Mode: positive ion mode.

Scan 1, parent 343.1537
105.0327 : 96 <C7H5O+>
106.0372 : 9
139.0395 : 13 <C7H7O3+>
163.0750 : 100 <C10H11O2+>
164.0745 : 11
183.0979 : 29
215.0215 : 10
229.0392 : 11
233.0785 : 10 <C13H13O4+>
257.0305 : 9
ID: Likely Di(propylene glycol) dibenzoate, CC(COCC(C)OC(=O)c1ccccc1)OC(=O)c1ccccc1 or a close isomer (C20H22O5, [M+H]+). Likely class: Benzene and substituted derivatives. Retention 1.3 min.
Chance of each structure for C20H22O5 [M+H]+: Di(propylene glycol) dibenzoate, CC(COCC(C)OC(=O)c1ccccc1)OC(=O)c1ccccc1: 0.47; 2-(2-benzoyloxypropoxy)propyl benzoate, CC(COC(=O)c1ccccc1)OCC(C)OC(=O)c1ccccc1: 0.13; 3-(3-benzoyloxypropoxy)propyl benzoate, O=C(OCCCOCCCOC(=O)c1ccccc1)c1ccccc1: 0.10; 3-(2-benzoyloxypropoxy)propyl benzoate, CC(COCCCOC(=O)c1ccccc1)OC(=O)c1ccccc1: 0.04; not listed: 0.26

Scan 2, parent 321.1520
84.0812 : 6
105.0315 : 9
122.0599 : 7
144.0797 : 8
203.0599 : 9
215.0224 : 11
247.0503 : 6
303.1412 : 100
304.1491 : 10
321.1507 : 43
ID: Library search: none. Formula: undetermined. Mass differences fit H2O to 303.1412. Low-mass fragments fit 84.0812 C5H10N+. Retention 1.3 min.

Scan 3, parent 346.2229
102.0910 : 100 <C5H12NO+>
105.0317 : 41 <C7H5O+>
106.0377 : 20
123.1166 : 25 <C9H15+>
128.1064 : 12 <C7H14NO+>
163.0766 : 21 <C10H11O2+>
164.0754 : 18
217.0780 : 14
233.0774 : 30
346.2239 : 33 <C17H32NO6+ precursor>
ID: Likely formula C17H31NO6 ([M+H]+, ion C17H32NO6+). Retention 1.2 min.
Chance of each structure for C17H31NO6 [M+H]+: CC1(C)CC(OC(=O)CCC(=O)OCCO)CC(C)(C)N1CCO (in silico): 0.14; CC1(C)CC(OCCOC(=O)CCC(=O)O)CC(C)(C)N1CCO (in silico): 0.04; not listed: 0.82

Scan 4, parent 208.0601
105.0330 : 5 <C7H5O+>
107.0473 : 2
116.0486 : 12 <C8H6N+ (C2H4O4 lost)>
134.0598 : 17 <C8H8NO+ (C2H2O3 lost)>
144.0438 : 22 <C9H6NO+ (CH2O2 + H2O lost)>
145.0480 : 2
148.0389 : 7 <C8H6NO2+ (C2H4O2 lost)>
162.0546 : 100 <C9H8NO2+ (CH2O2 lost)>
163.0572 : 7
174.9838 : 6
ID: Likely formula C10H9NO4 ([M+H]+, ion C10H10NO4+). Likely class: Indoles and derivatives. A better scan would help confirm this. Retention 1.5 min.
Chance of each structure for C10H9NO4 [M+H]+: 2-(7-hydroxy-2-oxo-1,3-dihydroindol-3-yl)acetic acid, O=C(O)CC1C(=O)Nc2c(O)cccc21: 0.12; 2-(6-hydroxy-2-oxo-1,3-dihydroindol-3-yl)acetic acid, O=C(O)CC1C(=O)Nc2cc(O)ccc21: 0.04; 2-(5-hydroxy-2-oxo-1,3-dihydroindol-3-yl)acetic acid, O=C(O)CC1C(=O)Nc2ccc(O)cc21 (in silico): 0.03; not listed: 0.81

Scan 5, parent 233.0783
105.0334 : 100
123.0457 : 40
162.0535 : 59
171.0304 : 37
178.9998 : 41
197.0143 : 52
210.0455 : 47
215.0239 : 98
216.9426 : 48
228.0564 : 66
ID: Ion formula C11H14NaO4+; adduct and structure open. This ion alone may not settle the call. Some main peaks are unassigned, so the spectrum may be mixed. Retention 1.6 min.

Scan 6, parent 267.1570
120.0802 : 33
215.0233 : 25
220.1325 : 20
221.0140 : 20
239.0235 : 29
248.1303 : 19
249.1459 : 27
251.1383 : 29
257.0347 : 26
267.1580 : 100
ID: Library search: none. Formula: undetermined. Mass differences fit H2O to 249.1459. Retention 1.1 min.

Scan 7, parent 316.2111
105.0335 : 38 <C7H5O+>
115.0385 : 6 <C5H7O3+>
149.0597 : 100 <C9H9O2+>
150.0621 : 13
154.1234 : 5 <C9H16NO+>
159.0655 : 20 <C7H11O4+>
172.1322 : 13 <C9H18NO2+>
176.0910 : 7 <C7H14NO4+>
216.1230 : 42 <C10H18NO4+>
316.2109 : 13 <C16H30NO5+ precursor>
ID: [M+H]+ of C16H29NO5; a weak lead is COC(=O)CCC(=O)OCCN1C(C)(C)CC(O)CC1(C)C or something close to it. Retention 1.4 min.
Chance of each structure for C16H29NO5 [M+H]+: COC(=O)CCC(=O)OCCN1C(C)(C)CC(O)CC1(C)C: 0.41; C=C(CC(=O)OC)OOCCN1C(C)(C)CC(O)CC1(C)C: 0.07; COC(=O)CCC(=O)OCCN1C(C)(C)CCC(O)C1(C)C: 0.05; not listed: 0.47

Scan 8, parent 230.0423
95.0487 : 14 <C6H7O+>
105.0331 : 100 <C7H5O+>
149.0592 : 51 <C9H9O2+ (CNNaO2 lost)>
150.0640 : 9
162.0548 : 14 <C9H8NO2+ (CHNaO2 lost)>
197.0107 : 14
210.0438 : 9
215.0233 : 16
215.0556 : 10
220.0293 : 7
ID: Ion formula probably C10H9NNaO4+. This ion alone may not settle the call. Retention 1.6 min.

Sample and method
Organism: Homo sapiens
MS platform: impact
Method: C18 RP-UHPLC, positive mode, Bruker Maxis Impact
Material: Stool
Dataset: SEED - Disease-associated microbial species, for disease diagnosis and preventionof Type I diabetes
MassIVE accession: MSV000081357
